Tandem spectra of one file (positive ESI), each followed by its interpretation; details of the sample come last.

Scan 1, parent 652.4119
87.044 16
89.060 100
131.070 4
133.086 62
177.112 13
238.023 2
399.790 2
Likely HO-PEG14-OH, OCCOCCOCCOCCOCCOCCOCCOCCOCCOCCOCCOCCOCCOCCO (C28H58O15, [M+NH4]+). Class: Organooxygen compounds. Confidence 0.86. RT = 3.1 min.
Structure candidates for C28H58O15 [M+NH4]+, most likely first: HO-PEG14-OH, OCCOCCOCCOCCOCCOCCOCCOCCOCCOCCOCCOCCOCCOCCO (0.86); other (0.14)
Fragment ions: 87.044 C4H7O2+; 89.060 C4H9O2+; 131.070 C6H11O3+; 133.086 C6H13O3+; 177.112 C8H17O4+

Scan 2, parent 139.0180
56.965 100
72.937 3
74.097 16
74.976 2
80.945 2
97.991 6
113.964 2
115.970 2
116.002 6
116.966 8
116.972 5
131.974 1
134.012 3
Reads as inorganic or metal-containing ion. Confidence 0.80. RT = 3.1 min

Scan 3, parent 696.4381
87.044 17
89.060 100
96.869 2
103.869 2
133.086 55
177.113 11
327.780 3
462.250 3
Likely HO-PEG15-OH, OCCOCCOCCOCCOCCOCCOCCOCCOCCOCCOCCOCCOCCOCCOCCO (C30H62O16, [M+NH4]+). Class: Organooxygen compounds. Confidence 0.89. RT = 3.2 min.
Structure candidates for C30H62O16 [M+NH4]+, most likely first: HO-PEG15-OH, OCCOCCOCCOCCOCCOCCOCCOCCOCCOCCOCCOCCOCCOCCOCCO (0.89); other (0.11)
Fragment ions: 87.044 C4H7O2+; 89.060 C4H9O2+; 133.086 C6H13O3+; 177.113 C8H17O4+

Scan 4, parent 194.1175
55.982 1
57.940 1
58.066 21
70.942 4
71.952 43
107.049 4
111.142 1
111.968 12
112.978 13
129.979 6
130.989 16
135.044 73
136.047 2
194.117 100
C11H16NO2+; most likely C11H16NO2 as [M]+. No structure assigned. Confidence 0.81. RT = 3.2 min.
Structure candidates for C11H16NO2 [M]+, most likely first: (4-carboxyphenyl)methyl-trimethylazanium, C[N+](C)(C)Cc1ccc(C(=O)O)cc1 (0.48); (3-carboxyphenyl)methyl-trimethylazanium, C[N+](C)(C)Cc1cccc(C(=O)O)c1 (0.03); other (0.49)
Fragment ions: 58.066 C3H8N+ loss of C8H8O2; 107.049 C7H7O+ loss of C4H9NO; 135.044 C8H7O2+ loss of C3H9N; 194.117 C11H16NO2+ precursor

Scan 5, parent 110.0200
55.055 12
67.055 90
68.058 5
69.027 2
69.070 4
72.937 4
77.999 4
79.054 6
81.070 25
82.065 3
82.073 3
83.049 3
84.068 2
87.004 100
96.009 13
Unknown. RT = 3.2 min

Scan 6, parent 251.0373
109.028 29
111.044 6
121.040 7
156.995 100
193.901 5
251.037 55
Likely Bisphenol S, O=S(=O)(c1ccc(O)cc1)c1ccc(O)cc1 (C12H10O4S, [M+H]+). Class: Benzene and substituted derivatives. Confidence 0.78. RT = 3.4 min.
Structure candidates for C12H10O4S [M+H]+, most likely first: Bisphenol S, O=S(=O)(c1ccc(O)cc1)c1ccc(O)cc1 (0.78); other (0.22)
Fragment ions: 109.028 C6H5O2+ loss of C6H6O2S; 111.044 C6H7O2+ loss of C6H4O2S; 156.995 C6H5O3S+ loss of C6H6O; 251.037 C12H11O4S+ precursor

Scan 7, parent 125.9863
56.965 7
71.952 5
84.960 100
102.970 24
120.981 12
Probably not a sample metabolite as such: calcium adduct ion, CaC3H4NO2+. Confidence 0.65. RT = 3.4 min

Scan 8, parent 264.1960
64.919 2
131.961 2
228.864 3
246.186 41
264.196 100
C16H26NO2+; most likely C16H25NO2 as [M+H]+. No structure assigned. Confidence 0.71. RT = 3.4 min.
Structure candidates for C16H25NO2 [M+H]+, most likely first: Fawcettimine, CC1CC2CC(=O)C3CCCN4CCCC23C4(O)C1 (0.40); Lycodoline, CC1CC2CC(=O)C3CCCN4CCCC2(O)C34C1 (0.12); Annofoline, CC1CC23C4CCCN2CCCC3C(CC4O)C1=O (0.05); other (0.43)
Fragment ions: 246.186 C16H24NO+ loss of H2O; 264.196 C16H26NO2+ precursor

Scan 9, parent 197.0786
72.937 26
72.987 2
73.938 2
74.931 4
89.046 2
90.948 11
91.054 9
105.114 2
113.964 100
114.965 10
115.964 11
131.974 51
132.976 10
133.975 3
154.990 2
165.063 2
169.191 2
Reads as inorganic or metal-containing ion. Confidence 0.80. RT = 3.4 min

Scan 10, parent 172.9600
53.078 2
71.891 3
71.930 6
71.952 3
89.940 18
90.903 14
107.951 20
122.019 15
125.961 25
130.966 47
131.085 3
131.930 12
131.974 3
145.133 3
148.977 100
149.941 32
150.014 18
Reads as inorganic or metal-containing ion. Confidence 0.80. RT = 3.5 min

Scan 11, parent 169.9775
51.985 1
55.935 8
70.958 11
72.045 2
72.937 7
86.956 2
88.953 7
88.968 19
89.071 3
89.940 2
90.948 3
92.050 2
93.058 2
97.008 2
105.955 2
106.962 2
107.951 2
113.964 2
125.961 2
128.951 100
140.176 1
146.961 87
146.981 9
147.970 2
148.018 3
Reads as inorganic or metal-containing ion. Confidence 0.80. RT = 3.5 min

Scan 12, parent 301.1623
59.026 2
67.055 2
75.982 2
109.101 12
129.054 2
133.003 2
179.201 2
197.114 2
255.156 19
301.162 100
Losses from the precursor: CH2O2 to 255.156. RT = 3.6 min

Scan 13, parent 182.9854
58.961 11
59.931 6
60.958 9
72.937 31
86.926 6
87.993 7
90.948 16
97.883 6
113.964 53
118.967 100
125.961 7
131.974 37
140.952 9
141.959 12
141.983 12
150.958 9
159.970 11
Reads as inorganic or metal-containing ion. Confidence 0.80. RT = 3.6 min

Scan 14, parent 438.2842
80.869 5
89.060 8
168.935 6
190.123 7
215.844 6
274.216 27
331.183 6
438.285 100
Tentative composition C24H40NO6+. A better scan would help confirm this. Confidence 0.82. RT = 3.6 min.
Fragment ions: 190.123 C12H16NO+; 274.216 C18H28NO+ loss of C6H12O5; 438.285 C24H40NO6+ precursor

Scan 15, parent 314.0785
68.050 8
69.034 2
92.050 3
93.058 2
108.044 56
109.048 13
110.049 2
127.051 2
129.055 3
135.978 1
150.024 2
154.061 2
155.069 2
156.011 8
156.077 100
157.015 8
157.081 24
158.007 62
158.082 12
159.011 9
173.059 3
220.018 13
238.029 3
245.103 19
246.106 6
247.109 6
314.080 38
No annotation. RT = 3.7 min

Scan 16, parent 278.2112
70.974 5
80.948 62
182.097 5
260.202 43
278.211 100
C17H28NO2+; most likely C17H27NO2 as [M+H]+. No structure assigned. RT = 3.8 min

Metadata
MS platform: Q Exactive
Method: C18 positive mode Q Exactive
Run type: blank
Study: ONR Primary - Human-Plasma
